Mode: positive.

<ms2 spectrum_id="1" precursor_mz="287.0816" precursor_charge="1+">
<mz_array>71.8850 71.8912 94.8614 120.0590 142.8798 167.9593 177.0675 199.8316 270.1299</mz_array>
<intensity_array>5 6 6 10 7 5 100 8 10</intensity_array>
<ion>"" "" "" "" "" "" "C7H14O3P+" "" ""</ion>
</ms2>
Best ion formula, uncertain: C9H21O6P2+. This scan alone may not settle the call. Confidence 0.60. Retention time: 13 s.
Possible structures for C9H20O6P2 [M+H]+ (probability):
0.21 CCC1(COP(C)(=O)OC)COP(C)(=O)OC1
0.79 other

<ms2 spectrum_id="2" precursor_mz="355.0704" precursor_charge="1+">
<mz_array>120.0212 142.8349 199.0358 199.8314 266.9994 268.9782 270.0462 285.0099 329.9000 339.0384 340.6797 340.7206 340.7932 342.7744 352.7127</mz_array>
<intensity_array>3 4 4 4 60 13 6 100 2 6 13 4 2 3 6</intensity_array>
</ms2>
Reads as siloxane background ion. Confidence 0.95. Retention time: 15 s.

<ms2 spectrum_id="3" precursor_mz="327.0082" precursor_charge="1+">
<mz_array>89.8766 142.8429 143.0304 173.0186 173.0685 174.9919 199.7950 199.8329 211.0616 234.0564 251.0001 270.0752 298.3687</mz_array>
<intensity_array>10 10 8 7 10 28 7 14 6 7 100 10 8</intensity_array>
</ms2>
Ion C9H19Cl3O4P+, likely [M+H]+ of C9H18Cl3O4P; structure open. Retention time: 19 s.

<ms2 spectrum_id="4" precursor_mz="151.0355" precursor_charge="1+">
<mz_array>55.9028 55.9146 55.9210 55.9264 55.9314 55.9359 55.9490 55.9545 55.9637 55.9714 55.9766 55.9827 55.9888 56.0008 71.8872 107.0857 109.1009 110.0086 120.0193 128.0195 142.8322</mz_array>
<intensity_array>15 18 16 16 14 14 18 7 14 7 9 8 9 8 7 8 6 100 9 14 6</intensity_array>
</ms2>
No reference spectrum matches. No formula scored well. Retention time: 52 s.

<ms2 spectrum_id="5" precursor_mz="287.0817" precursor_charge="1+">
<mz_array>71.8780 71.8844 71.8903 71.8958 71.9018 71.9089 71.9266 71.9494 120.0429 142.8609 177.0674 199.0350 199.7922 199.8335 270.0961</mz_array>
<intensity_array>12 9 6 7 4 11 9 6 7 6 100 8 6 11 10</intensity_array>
<ion>"" "" "" "" "" "" "" "" "" "" "C7H14O3P+" "" "" "" ""</ion>
</ms2>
[M+H]+ of C9H20O6P2; best candidate, uncertain: CCC1(COP(C)(=O)OC)COP(C)(=O)OC1. This scan alone may not settle the call. Confidence 0.52. Retention time: 60 s.
Possible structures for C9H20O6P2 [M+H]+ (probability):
0.52 CCC1(COP(C)(=O)OC)COP(C)(=O)OC1
0.48 other

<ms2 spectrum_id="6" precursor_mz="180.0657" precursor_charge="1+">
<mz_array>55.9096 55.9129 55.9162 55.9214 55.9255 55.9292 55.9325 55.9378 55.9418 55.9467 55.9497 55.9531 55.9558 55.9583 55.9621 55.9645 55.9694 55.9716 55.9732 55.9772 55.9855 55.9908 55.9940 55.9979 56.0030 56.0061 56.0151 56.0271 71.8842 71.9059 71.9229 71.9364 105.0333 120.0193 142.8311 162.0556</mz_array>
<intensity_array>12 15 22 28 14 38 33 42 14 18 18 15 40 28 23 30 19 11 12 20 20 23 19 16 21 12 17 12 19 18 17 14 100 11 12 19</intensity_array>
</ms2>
Best ion formula, uncertain: C9H10NO3+. Much of the strong signal is not assigned to this ion. Retention time: 62 s.

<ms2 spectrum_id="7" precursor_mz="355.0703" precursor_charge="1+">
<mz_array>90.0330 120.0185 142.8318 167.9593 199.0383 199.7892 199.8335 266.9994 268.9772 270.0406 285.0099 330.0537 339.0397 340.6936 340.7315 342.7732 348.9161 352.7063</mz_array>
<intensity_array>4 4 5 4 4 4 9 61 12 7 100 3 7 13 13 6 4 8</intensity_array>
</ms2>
Reads as siloxane background ion. Confidence 0.95. Retention time: 68 s.

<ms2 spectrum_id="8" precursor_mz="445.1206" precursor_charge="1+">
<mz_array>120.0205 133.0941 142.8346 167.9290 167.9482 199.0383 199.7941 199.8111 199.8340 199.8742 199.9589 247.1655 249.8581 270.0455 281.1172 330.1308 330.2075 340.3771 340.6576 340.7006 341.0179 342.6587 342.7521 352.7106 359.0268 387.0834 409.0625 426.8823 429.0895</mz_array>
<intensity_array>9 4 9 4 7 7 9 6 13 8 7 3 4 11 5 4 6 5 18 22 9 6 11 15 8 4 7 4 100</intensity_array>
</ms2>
Reads as siloxane background ion. This scan alone may not settle the call. Confidence 0.93. Retention time: 113 s.

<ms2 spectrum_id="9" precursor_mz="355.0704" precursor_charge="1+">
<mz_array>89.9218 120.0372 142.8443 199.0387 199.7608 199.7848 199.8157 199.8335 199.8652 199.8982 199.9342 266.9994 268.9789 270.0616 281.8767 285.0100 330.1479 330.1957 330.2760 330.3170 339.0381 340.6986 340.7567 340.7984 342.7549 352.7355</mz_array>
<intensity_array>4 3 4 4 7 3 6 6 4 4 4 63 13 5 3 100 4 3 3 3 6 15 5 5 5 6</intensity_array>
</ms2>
Reads as siloxane background ion. Confidence 0.95. Retention time: 115 s.

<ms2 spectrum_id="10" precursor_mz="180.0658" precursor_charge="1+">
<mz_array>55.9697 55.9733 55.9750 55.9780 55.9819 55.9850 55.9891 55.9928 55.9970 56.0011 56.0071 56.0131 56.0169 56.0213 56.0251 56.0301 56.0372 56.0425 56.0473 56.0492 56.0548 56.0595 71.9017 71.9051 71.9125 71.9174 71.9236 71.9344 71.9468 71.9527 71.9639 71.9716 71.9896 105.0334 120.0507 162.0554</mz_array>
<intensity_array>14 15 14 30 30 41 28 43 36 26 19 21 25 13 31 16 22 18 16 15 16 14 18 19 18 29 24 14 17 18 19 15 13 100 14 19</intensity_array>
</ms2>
Best ion formula, uncertain: C9H10NO3+. Much of the strong signal is not assigned to this ion. Retention time: 154 s.

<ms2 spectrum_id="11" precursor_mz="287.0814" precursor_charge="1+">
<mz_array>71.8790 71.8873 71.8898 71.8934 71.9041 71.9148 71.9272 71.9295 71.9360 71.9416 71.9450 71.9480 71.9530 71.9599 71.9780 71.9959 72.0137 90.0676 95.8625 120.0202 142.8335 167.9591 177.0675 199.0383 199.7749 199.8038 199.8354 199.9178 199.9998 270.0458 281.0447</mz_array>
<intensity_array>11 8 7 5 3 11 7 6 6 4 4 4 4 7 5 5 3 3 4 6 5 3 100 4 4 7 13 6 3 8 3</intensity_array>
<ion>"" "" "" "" "" "" "" "" "" "" "" "" "" "" "" "" "" "" "" "" "" "" "C7H14O3P+" "" "" "" "" "" "" "" ""</ion>
</ms2>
Best ion formula, uncertain: C9H21O6P2+. This scan alone may not settle the call. Confidence 0.65. Retention time: 160 s.
Possible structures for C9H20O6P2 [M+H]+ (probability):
0.31 CCC1(COP(C)(=O)OC)COP(C)(=O)OC1
0.69 other

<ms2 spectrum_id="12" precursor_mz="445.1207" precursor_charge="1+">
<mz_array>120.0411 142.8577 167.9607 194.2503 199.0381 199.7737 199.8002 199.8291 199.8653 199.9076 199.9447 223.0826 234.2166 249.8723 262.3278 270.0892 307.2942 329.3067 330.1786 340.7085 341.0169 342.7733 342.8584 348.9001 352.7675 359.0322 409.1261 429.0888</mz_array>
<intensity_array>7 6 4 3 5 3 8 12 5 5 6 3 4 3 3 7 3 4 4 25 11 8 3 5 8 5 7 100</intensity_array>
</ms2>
Reads as siloxane background ion. This scan alone may not settle the call. Confidence 0.93. Retention time: 162 s.

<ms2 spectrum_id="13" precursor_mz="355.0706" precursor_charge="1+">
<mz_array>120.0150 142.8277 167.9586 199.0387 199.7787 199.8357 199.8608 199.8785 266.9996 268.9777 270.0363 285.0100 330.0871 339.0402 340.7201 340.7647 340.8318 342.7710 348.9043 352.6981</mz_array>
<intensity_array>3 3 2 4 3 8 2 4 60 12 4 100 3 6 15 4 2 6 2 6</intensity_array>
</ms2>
Reads as siloxane background ion. Confidence 0.95. Retention time: 164 s.

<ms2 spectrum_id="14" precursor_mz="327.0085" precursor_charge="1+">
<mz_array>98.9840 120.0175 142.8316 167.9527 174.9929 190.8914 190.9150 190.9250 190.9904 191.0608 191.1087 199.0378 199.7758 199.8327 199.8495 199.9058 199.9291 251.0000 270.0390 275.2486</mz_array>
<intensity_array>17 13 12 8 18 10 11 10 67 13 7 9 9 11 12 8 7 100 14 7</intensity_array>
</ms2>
Best ion formula, uncertain: C9H19Cl3O4P+. Retention time: 165 s.

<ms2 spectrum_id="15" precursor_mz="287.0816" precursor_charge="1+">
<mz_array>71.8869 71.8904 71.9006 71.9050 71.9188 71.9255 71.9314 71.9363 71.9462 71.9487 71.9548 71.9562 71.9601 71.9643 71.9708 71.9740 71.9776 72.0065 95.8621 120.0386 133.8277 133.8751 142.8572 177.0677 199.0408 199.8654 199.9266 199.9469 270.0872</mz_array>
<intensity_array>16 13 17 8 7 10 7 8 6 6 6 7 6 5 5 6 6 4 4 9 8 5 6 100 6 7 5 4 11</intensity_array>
<ion>"" "" "" "" "" "" "" "" "" "" "" "" "" "" "" "" "" "" "" "" "" "" "" "C7H14O3P+" "" "" "" "" ""</ion>
</ms2>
Best ion formula, uncertain: C9H21O6P2+. This scan alone may not settle the call. Confidence 0.57. Retention time: 209 s.
Possible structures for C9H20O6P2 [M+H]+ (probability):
0.21 CCC1(COP(C)(=O)OC)COP(C)(=O)OC1
0.79 other

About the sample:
Mass spectrometer: LTQ Orbitrap
Study design: Postprandial urine metabolomics in a randomized, single-blinded, two-arm trial of bilberry (Vaccinium myrtillus) and blueberry (Vaccinium corymbosum) supplements. Urine was collected at baseline and several times after intake to follow metabolite kinetics. The data were used to test feature-based molecular networking with nutrition-specific spectral libraries.
Method: positive ionization, DDA, LTQ Orbitrap
Run type: blank
Data set: FBMN Bilberry Blueberry Intervention Human Trial Urine
